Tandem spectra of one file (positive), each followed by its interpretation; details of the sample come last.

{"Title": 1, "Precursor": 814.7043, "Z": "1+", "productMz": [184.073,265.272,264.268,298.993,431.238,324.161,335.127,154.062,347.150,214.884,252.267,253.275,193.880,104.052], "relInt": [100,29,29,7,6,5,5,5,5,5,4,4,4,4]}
Tentatively the lipid CerP 48:1;O2 (C48H96NO6P, [M+H]+). RT 1475 s.
Peak formulas, by exact mass: 154.062 C4H13NO3P+ | 184.073 C5H15NO4P+ | 264.268 C18H34N+

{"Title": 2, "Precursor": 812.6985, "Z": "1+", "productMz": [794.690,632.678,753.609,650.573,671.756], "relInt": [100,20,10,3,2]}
Likely formula C48H93NO8 ([M+H]+, ion C48H94NO8+). Class: Sphingolipids. A better scan would help confirm this. RT 1473 s.
Peak formulas, by exact mass: 794.690 C48H92NO7+ (H2O lost)

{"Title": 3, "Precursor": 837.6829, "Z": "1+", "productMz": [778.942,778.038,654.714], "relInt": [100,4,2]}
Ion formula C47H95N2NaO6P+; adduct and structure open. A better scan would help confirm this. RT 1474 s.

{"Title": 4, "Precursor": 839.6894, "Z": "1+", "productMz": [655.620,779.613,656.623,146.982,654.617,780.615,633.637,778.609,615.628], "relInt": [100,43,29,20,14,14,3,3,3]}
Tentatively the lipid SM 42:1;O2 (C47H95N2O6P, [M+Na]+). The selected precursor is its M+2 isotope peak. RT 1468 s.

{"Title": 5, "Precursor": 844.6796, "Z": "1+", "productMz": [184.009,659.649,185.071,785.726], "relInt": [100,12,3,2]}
Best ion formula, uncertain: C48H95NO8P+. A better scan would help confirm this. RT 1472 s.

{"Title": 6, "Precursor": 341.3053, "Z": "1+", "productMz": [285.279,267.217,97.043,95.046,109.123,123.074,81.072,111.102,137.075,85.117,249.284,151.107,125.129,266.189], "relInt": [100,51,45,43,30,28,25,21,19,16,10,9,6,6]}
Ion formula C21H41O3+; adduct and structure open. Some main peaks are unassigned, so the spectrum may be mixed. RT 1468 s.

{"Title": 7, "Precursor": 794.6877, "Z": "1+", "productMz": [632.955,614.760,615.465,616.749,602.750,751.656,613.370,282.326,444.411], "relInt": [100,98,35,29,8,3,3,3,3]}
Best ion formula, uncertain: C48H92NO7+. Some main peaks are unassigned, so the spectrum may be mixed. RT 1473 s.

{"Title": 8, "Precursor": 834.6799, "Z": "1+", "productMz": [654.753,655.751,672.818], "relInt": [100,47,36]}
Best ion formula, uncertain: C48H93NNaO8+. This ion alone may not settle the call. RT 1473 s.

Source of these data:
Sample origin: Homo sapiens
MS platform: LTQ Orbitrap Velos
Strain: HEK293T
Material: cells
Time: 48 h
Treatment: viral protein NSP8 plasmid
Dataset: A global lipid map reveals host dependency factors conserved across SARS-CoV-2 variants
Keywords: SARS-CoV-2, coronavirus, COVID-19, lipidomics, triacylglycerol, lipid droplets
